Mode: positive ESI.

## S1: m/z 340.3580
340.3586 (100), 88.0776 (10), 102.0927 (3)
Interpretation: Likely formula C22H45NO ([M+H]+, ion C22H46NO+). It comes off at 9.8 min.
Ranked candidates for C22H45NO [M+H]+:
- Docosanamide, CCCCCCCCCCCCCCCCCCCCCC(N)=O: 36%
- 4-octadecylmorpholine, CCCCCCCCCCCCCCCCCCN1CCOCC1: 7%
- other: 57%

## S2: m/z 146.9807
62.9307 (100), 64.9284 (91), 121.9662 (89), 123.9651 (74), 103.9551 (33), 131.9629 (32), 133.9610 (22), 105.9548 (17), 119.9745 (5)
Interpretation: Reads as inorganic or metal-containing ion. It comes off at 10.5 min.

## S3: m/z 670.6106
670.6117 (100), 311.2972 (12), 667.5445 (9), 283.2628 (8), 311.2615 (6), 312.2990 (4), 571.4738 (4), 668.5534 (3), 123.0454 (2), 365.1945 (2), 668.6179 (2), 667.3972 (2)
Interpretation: Tentatively the lipid Cer 42:2;O2 (C42H81NO3, [M+Na]+). This ion alone may not settle the call. It comes off at 11.3 min.

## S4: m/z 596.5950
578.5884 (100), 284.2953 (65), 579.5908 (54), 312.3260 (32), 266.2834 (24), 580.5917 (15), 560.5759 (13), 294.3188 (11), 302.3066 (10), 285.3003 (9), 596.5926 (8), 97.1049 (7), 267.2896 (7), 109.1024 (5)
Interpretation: Mass differences fit H2O to 578.5884, 2 H2O to 560.5759. Main product ions: 578.5884 C38H76NO2+, 312.3260 C20H42NO+, 284.2953 C18H38NO+. Tentatively the lipid Cer 38:0;O2 (C38H77NO3, [M+H]+). It comes off at 10.5 min.

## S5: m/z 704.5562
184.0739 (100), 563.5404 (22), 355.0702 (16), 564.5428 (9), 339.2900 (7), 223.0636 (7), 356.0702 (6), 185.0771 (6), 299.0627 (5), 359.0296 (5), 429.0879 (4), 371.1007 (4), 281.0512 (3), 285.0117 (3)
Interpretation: Mass differences fit C2H8NO4P to 563.5404. Best ion formula, uncertain: C39H79NO7P+. It comes off at 9.4 min.

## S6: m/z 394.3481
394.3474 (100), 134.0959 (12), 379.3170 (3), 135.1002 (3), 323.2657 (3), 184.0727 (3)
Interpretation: Tentatively DODPA, CC(C)(C)CC(C)(C)c1ccc(Nc2ccc(C(C)(C)CC(C)(C)C)cc2)cc1 or a related isomer (C28H43N, [M+H]+). It comes off at 9.8 min.
Ranked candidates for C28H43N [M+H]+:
- DODPA, CC(C)(C)CC(C)(C)c1ccc(Nc2ccc(C(C)(C)CC(C)(C)C)cc2)cc1: 46%
- other: 54%

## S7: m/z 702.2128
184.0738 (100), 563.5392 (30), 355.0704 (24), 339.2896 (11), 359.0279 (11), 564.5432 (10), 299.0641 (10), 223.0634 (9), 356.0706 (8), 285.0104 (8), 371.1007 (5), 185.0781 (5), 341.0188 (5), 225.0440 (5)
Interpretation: Reads as siloxane background ion. It comes off at 9.4 min.

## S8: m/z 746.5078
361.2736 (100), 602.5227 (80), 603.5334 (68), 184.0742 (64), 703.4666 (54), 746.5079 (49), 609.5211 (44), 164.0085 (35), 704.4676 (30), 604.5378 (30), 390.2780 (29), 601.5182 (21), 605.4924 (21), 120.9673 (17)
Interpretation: Mass differences fit C3H6 to 704.4676, C2H8NO4P to 605.4924. Fragments: 704.4676 C38H68NNaO7P+, 703.4666 C39H69NaO7P+, 164.0085 C2H8NNaO4P+, 120.9673 C2H2O4P+. Best ion formula, uncertain: C41H74NNaO7P+. It comes off at 9.9 min.

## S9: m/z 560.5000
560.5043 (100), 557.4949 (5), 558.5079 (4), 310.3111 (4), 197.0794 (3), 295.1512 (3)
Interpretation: Best ion formula, uncertain: C36H66NO3+. This scan alone may not settle the call. It comes off at 10.7 min.

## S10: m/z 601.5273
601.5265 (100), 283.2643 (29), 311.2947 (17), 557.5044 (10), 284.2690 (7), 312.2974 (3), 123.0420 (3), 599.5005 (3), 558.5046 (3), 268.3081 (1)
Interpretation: Reads as inorganic or metal-containing ion. This scan alone may not settle the call. It comes off at 10.0 min.

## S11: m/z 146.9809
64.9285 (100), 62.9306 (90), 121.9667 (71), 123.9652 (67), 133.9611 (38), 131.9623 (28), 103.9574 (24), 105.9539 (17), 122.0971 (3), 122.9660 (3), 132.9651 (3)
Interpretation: Reads as inorganic or metal-containing ion. It comes off at 12.1 min.

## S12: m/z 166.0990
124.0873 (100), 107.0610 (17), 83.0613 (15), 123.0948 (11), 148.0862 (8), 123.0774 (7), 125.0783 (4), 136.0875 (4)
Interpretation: Mass differences fit HNCO to 123.0948. Likely formula C8H11N3O ([M+H]+, ion C8H12N3O+). It comes off at 12.1 min.

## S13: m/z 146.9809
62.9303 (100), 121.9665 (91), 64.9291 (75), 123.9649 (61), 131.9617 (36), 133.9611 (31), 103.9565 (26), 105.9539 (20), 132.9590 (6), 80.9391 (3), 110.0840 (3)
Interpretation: Reads as inorganic or metal-containing ion. It comes off at 11.6 min.

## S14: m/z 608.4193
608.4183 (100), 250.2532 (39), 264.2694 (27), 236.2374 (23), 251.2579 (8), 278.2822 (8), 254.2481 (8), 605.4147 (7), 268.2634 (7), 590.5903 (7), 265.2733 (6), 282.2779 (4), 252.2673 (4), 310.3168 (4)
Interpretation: Likely formula C36H60NO3P ([M+Na]+, ion C36H60NNaO3P+). This ion alone may not settle the call. It comes off at 10.5 min.

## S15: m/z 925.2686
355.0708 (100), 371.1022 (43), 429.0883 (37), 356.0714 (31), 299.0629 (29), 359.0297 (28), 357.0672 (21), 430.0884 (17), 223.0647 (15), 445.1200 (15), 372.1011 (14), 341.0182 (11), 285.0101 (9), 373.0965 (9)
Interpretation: Reads as siloxane background ion. It comes off at 10.7 min.

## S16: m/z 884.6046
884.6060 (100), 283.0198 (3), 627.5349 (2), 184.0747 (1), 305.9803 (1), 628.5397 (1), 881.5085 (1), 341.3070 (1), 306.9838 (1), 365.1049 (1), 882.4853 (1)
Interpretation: Likely formula C48H86NO11P ([M+H]+, ion C48H87NO11P+). This scan alone may not settle the call. It comes off at 9.5 min.

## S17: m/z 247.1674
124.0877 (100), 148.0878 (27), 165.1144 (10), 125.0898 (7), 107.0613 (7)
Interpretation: Assigned ions: 165.1144 C8H13N4+, 148.0878 C8H10N3+, 124.0877 C6H10N3+. Best ion formula, uncertain: C12H19N6+. It comes off at 12.1 min.

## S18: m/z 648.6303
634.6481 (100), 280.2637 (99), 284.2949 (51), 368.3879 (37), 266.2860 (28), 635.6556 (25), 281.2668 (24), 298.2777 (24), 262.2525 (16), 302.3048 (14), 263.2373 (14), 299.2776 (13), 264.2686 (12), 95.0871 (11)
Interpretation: Main product ions: 368.3879 C24H50NO+, 284.2949 C18H38NO+, 280.2637 C18H34NO+. Ion formula C42H82NO3+; adduct and structure open. It comes off at 10.4 min.

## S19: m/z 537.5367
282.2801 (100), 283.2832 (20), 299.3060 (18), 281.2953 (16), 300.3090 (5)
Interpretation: Fragments: 299.3060 C18H39N2O+, 282.2801 C18H36NO+, 281.2953 C18H37N2+. Tentatively N-[2-(hexadecanoylamino)ethyl]hexadecanamide, CCCCCCCCCCCCCCCC(=O)NCCNC(=O)CCCCCCCCCCCCCCC or a related isomer (C34H68N2O2, [M+H]+). It comes off at 11.5 min.
Ranked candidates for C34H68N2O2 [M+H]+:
- N-[2-(hexadecanoylamino)ethyl]hexadecanamide, CCCCCCCCCCCCCCCC(=O)NCCNC(=O)CCCCCCCCCCCCCCC: 68%
- other: 32%

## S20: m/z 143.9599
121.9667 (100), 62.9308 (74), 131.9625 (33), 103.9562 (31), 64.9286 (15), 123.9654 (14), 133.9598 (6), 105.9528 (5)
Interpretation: Reads as inorganic or metal-containing ion. It comes off at 11.8 min.

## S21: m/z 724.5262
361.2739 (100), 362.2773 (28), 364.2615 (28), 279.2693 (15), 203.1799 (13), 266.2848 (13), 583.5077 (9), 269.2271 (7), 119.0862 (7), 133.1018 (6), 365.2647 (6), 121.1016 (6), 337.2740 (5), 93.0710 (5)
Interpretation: Tentatively the lipid PE O-36:5 (C41H74NO7P, [M+H]+). It comes off at 9.8 min.

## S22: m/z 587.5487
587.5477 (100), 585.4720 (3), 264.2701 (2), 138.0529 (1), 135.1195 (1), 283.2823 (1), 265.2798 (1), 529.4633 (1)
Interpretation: Ion formula C36H72N2NaO2+; adduct and structure open. This ion alone may not settle the call. It comes off at 9.7 min.

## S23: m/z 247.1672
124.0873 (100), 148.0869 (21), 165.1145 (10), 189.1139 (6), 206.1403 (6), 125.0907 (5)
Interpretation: Best ion formula, uncertain: C12H19N6+. It comes off at 9.8 min.

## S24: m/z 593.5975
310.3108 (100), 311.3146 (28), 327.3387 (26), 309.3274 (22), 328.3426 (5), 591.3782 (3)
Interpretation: Likely CCCCCCCCCCCCCCCCCC(=O)NCCNC(=O)CCCCCCCCCCCCCCCCC or a close isomer (C38H76N2O2, [M+H]+). Likely class: Fatty Acyls. It comes off at 11.9 min.
Ranked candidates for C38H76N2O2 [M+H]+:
- CCCCCCCCCCCCCCCCCC(=O)NCCNC(=O)CCCCCCCCCCCCCCCCC: 75%
- other: 25%

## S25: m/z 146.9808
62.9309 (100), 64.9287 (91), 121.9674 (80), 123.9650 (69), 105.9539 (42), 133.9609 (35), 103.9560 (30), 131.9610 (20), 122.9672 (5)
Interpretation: Reads as inorganic or metal-containing ion. It comes off at 11.0 min.

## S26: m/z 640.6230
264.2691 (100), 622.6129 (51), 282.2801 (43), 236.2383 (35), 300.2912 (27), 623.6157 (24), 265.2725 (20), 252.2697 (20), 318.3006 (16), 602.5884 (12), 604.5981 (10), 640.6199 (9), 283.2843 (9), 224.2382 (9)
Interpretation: Mass differences fit H2O to 622.6129. Main product ions: 622.6129 C40H80NO3+, 282.2801 C18H36NO+, 264.2691 C18H34N+, 236.2383 C16H30N+. Tentatively the lipid Cer 40:0;O3 (C40H81NO4, [M+H]+). It comes off at 10.4 min.

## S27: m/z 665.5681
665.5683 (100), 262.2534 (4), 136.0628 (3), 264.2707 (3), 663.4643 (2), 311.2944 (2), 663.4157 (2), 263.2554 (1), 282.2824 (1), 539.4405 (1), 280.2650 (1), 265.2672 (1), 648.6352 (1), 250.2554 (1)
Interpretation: Best ion formula, uncertain: C41H77O6+. This scan alone may not settle the call. It comes off at 10.6 min.

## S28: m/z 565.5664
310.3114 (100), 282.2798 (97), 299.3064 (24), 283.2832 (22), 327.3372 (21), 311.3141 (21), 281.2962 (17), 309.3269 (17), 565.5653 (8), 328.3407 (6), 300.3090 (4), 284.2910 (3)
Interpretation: Fragments: 310.3114 C20H40NO+, 299.3064 C18H39N2O+, 282.2798 C18H36NO+. Likely N-[2-(hexadecanoylamino)ethyl]octadecanamide, CCCCCCCCCCCCCCCCCC(=O)NCCNC(=O)CCCCCCCCCCCCCCC or a close isomer (C36H72N2O2, [M+H]+). It comes off at 9.9 min.
Ranked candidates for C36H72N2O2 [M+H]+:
- N-[2-(hexadecanoylamino)ethyl]octadecanamide, CCCCCCCCCCCCCCCCCC(=O)NCCNC(=O)CCCCCCCCCCCCCCC: 73%
- other: 27%

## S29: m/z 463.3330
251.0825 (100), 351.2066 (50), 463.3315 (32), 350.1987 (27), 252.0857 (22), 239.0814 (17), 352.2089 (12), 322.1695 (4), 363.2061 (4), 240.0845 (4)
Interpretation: Assigned ions: 363.2061 C23H27N2O2+, 351.2066 C22H27N2O2+, 251.0825 C15H11N2O2+, 239.0814 C14H11N2O2+. Tentatively 1,4-bis(octylamino)anthracene-9,10-dione, CCCCCCCCNc1ccc(NCCCCCCCC)c2c1C(=O)c1ccccc1C2=O or a related isomer (C30H42N2O2, [M+H]+). It comes off at 10.2 min.
Ranked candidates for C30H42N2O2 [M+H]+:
- 1,4-bis(octylamino)anthracene-9,10-dione, CCCCCCCCNc1ccc(NCCCCCCCC)c2c1C(=O)c1ccccc1C2=O: 26%
- 1,4-bis(2-ethylhexylamino)anthracene-9,10-dione, CCCCC(CC)CNc1ccc(NCC(CC)CCCC)c2c1C(=O)c1ccccc1C2=O: 26%
- other: 48%

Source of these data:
Organism: Homo sapiens
Mass spectrometer: maXis
Extract: methanol
Time: time point 5
Material: saliva
Study: SEED - Saliva Metabolomics
